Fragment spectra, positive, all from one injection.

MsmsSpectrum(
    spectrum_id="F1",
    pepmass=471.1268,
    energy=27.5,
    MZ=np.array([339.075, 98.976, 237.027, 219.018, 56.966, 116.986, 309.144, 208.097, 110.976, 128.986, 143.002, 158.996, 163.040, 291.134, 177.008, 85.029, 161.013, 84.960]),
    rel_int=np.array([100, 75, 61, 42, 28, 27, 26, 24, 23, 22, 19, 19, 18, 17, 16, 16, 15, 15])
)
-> Fragments with one fitting formula: 85.029 C4H5O2+.

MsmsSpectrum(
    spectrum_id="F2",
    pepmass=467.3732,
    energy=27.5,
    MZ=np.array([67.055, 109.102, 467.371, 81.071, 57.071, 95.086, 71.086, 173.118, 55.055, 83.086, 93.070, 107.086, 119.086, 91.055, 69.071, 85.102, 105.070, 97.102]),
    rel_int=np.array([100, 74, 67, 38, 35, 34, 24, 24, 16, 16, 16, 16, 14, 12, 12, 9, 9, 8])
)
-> Best ion formula, uncertain: C28H51O5+.
Assigned peaks: m/z 467.371 C28H51O5+ precursor; m/z 173.118 C9H17O3+; m/z 119.086 C9H11+; m/z 109.102 C8H13+; m/z 107.086 C8H11+; m/z 105.070 C8H9+; m/z 97.102 C7H13+; m/z 95.086 C7H11+; m/z 93.070 C7H9+; m/z 91.055 C7H7+; m/z 85.102 C6H13+; m/z 83.086 C6H11+; m/z 81.071 C6H9+; m/z 71.086 C5H11+; m/z 69.071 C5H9+; m/z 67.055 C5H7+; m/z 57.071 C4H9+; m/z 55.055 C4H7+

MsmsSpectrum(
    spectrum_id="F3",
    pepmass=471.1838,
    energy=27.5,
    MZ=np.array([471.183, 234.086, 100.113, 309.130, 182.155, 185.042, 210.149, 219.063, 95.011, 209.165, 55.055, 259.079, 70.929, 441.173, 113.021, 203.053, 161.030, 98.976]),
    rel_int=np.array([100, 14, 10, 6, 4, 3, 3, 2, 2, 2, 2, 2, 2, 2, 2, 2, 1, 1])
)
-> Best ion formula, uncertain: C20H32NaO11+. This spectrum alone may not be enough to confirm it.
Candidates for C20H32O11 [M+Na]+, with the chance of each: COc1cc(OC(CO)COC2OC(CO)C(O)C(O)C2O)c(OC)cc1CCCO 0.14; COc1cc(CCCO)cc(OC)c1OC(CO)COC1OC(CO)C(O)C(O)C1O (in silico) 0.08; something else 0.78
Assigned peaks: m/z 471.183 C20H32NaO11+ precursor; m/z 441.173 C19H30NaO10+; m/z 259.079 C9H16NaO7+; m/z 234.086 C11H15NaO4+•; m/z 219.063 C10H12NaO4+; m/z 203.053 C6H12NaO6+; m/z 185.042 C6H10NaO5+; m/z 113.021 C3H6NaO3+; m/z 95.011 C3H4NaO2+; m/z 55.055 C4H7+

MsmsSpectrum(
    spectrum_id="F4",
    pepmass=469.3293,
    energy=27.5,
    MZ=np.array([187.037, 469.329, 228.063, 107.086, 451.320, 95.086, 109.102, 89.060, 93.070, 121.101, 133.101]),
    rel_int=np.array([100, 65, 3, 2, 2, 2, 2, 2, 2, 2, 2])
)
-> Ranked ion formulas (unconfirmed): C23H50O7P+, score 0.73; C28H46NaO4+, score 0.14. If right, neutral C23H49O7P, [M+H]+.

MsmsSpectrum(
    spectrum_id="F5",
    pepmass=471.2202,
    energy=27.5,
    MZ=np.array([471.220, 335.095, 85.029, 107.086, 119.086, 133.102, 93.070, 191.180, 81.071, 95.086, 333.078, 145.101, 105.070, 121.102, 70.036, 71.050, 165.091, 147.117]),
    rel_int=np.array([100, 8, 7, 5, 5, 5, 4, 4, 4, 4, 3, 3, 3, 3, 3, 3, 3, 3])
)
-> Fragments with one fitting formula: 165.091 C10H13O2+, 147.117 C11H15+, 133.102 C10H13+, 121.102 C9H13+, 119.086 C9H11+, 107.086 C8H11+, 105.070 C8H9+, 95.086 C7H11+, 93.070 C7H9+, 85.029 C4H5O2+, 71.050 C4H7O+. Ranked ion formulas (unconfirmed): C21H36NaO10+, score 0.27; C27H35O5S+, score 0.16.

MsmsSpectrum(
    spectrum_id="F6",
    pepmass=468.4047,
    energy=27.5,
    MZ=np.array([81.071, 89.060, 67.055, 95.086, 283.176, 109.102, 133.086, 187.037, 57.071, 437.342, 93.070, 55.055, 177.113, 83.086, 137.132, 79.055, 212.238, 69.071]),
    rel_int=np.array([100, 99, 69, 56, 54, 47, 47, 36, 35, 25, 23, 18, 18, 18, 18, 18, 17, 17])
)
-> Best ion formula, uncertain: C28H54NO4+.
Assigned peaks: m/z 212.238 C14H30N+; m/z 137.132 C10H17+; m/z 109.102 C8H13+; m/z 95.086 C7H11+; m/z 93.070 C7H9+; m/z 83.086 C6H11+; m/z 81.071 C6H9+; m/z 79.055 C6H7+; m/z 69.071 C5H9+; m/z 67.055 C5H7+; m/z 57.071 C4H9+; m/z 55.055 C4H7+

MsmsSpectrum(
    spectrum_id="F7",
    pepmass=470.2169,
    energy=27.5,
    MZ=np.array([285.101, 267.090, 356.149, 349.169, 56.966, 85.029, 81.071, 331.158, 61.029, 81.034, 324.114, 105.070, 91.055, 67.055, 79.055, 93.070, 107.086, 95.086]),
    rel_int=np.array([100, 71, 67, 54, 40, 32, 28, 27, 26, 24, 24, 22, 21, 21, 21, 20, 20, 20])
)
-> Fragments with one fitting formula: 107.086 C8H11+, 105.070 C8H9+, 95.086 C7H11+, 93.070 C7H9+, 91.055 C7H7+, 85.029 C4H5O2+, 81.034 C5H5O+. Often a marker: 91.055 (benzyl or tropylium); isomers are possible.

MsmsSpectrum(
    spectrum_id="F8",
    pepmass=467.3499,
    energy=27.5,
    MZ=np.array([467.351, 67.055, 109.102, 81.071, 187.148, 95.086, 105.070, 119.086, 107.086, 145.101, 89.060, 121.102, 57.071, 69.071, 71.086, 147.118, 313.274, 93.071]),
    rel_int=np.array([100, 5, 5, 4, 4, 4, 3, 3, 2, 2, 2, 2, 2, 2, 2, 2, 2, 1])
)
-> Fragments with one fitting formula: 147.118 C11H15+, 121.102 C9H13+, 119.086 C9H11+, 109.102 C8H13+, 107.086 C8H11+, 105.070 C8H9+, 95.086 C7H11+, 93.071 C7H9+.

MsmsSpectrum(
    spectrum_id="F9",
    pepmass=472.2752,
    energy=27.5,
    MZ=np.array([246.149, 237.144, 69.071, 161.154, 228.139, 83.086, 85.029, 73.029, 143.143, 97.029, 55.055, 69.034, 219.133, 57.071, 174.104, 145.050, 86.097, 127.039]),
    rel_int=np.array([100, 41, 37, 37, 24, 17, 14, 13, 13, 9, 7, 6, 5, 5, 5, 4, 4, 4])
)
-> Fragments with one fitting formula: 161.154 C9H21O2+, 143.143 C9H19O+, 97.029 C5H5O2+, 85.029 C4H5O2+, 83.086 C6H11+.

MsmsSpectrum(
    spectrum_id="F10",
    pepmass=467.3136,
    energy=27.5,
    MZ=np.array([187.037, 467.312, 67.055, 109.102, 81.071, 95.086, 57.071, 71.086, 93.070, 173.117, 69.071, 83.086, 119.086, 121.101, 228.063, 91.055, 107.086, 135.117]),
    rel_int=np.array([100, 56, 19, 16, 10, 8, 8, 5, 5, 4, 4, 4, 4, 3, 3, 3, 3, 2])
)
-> Ranked ion formulas (unconfirmed): C23H48O7P+, score 0.86. If right, neutral C23H47O7P, [M+H]+. If C23H48O7P+: peaks explained: 187.037 C4H12O6P+, 173.117 C9H17O3+, 109.102 C8H13+, 95.086 C7H11+, 93.070 C7H9+, 81.071 C6H9+, 71.086 C5H11+, 67.055 C5H7+, 57.071 C4H9+.

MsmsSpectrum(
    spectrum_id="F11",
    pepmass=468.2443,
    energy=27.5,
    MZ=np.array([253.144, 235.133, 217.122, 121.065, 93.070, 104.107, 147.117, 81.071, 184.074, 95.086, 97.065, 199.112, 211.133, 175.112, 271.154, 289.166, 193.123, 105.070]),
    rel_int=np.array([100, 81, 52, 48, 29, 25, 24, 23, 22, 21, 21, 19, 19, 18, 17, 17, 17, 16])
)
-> Best ion formula, uncertain: C20H38NO11+.
Assigned peaks: m/z 289.166 C14H25O6+; m/z 271.154 C14H23O5+; m/z 253.144 C14H21O4+; m/z 235.133 C14H19O3+; m/z 217.122 C14H17O2+; m/z 211.133 C12H19O3+; m/z 199.112 C14H15O+; m/z 193.123 C12H17O2+; m/z 184.074 C9H12O4+•; m/z 175.112 C12H15O+; m/z 147.117 C11H15+; m/z 121.065 C8H9O+; m/z 105.070 C8H9+; m/z 97.065 C6H9O+; m/z 95.086 C7H11+; m/z 93.070 C7H9+; m/z 81.071 C6H9+

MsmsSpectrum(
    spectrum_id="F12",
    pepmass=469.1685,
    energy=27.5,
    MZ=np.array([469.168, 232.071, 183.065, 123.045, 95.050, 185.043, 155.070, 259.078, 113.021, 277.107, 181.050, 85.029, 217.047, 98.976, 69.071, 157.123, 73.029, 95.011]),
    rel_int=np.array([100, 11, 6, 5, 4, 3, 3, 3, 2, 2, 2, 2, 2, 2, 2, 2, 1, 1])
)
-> Fragments with one fitting formula: 157.123 C9H17O2+, 123.045 C7H7O2+, 95.050 C6H7O+. Ranked ion formulas (unconfirmed): C20H30NaO11+, score 0.18.

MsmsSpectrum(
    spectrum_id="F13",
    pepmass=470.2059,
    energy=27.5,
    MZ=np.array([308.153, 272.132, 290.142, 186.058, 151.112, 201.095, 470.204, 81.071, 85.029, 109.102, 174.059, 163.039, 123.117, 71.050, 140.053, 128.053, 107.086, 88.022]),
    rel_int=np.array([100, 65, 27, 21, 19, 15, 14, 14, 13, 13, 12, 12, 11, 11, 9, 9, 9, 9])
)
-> Best ion formula, uncertain: C19H36NO10S+.
Assigned peaks: m/z 470.204 C19H36NO10S+ precursor; m/z 308.153 C13H26NO5S+; m/z 290.142 C13H24NO4S+; m/z 272.132 C13H22NO3S+; m/z 201.095 C10H17O2S+; m/z 186.058 C8H12NO2S+; m/z 174.059 C7H12NO2S+; m/z 163.039 C9H7O3+; m/z 151.112 C10H15O+; m/z 140.053 C7H10NS+; m/z 128.053 C6H10NS+; m/z 123.117 C9H15+; m/z 109.102 C8H13+; m/z 107.086 C8H11+; m/z 88.022 C3H6NS+; m/z 85.029 C4H5O2+; m/z 81.071 C6H9+; m/z 71.050 C4H7O+

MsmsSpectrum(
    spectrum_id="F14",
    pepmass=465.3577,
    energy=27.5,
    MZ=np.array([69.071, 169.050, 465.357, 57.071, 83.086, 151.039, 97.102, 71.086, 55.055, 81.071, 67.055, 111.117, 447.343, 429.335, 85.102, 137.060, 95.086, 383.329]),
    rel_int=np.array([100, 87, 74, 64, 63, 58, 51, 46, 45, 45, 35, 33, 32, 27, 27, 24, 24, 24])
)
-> Best ion formula, uncertain: C28H49O5+. This spectrum alone may not be enough to confirm it.
Assigned peaks: m/z 465.357 C28H49O5+ precursor; m/z 169.050 C8H9O4+; m/z 151.039 C8H7O3+; m/z 137.060 C8H9O2+; m/z 111.117 C8H15+; m/z 97.102 C7H13+; m/z 95.086 C7H11+; m/z 85.102 C6H13+; m/z 83.086 C6H11+; m/z 81.071 C6H9+; m/z 71.086 C5H11+; m/z 69.071 C5H9+; m/z 67.055 C5H7+; m/z 57.071 C4H9+; m/z 55.055 C4H7+

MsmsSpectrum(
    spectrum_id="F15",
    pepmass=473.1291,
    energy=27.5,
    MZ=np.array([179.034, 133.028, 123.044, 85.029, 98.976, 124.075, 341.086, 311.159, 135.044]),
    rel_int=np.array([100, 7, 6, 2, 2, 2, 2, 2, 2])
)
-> [M+H]+ of C20H24O13; a weak lead is O=c1ccc2cc(OC3OC(COC4OCC(O)(CO)C4O)C(O)C(O)C3O)c(O)cc2o1 or something close to it. Likely class: Coumarins and derivatives.
Candidates for C20H24O13 [M+H]+, with the chance of each: O=c1ccc2cc(OC3OC(COC4OCC(O)(CO)C4O)C(O)C(O)C3O)c(O)cc2o1 0.09; O=c1ccc2cc(O)c(OC3OC(COC4OCC(O)(CO)C4O)C(O)C(O)C3O)cc2o1 0.05; something else 0.86
Assigned peaks: m/z 179.034 C9H7O4+; m/z 133.028 C8H5O2+; m/z 123.044 C7H7O2+

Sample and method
Organism listed for the study: Ilex latifolia
Mass spectrometer: Q Exactive
Study: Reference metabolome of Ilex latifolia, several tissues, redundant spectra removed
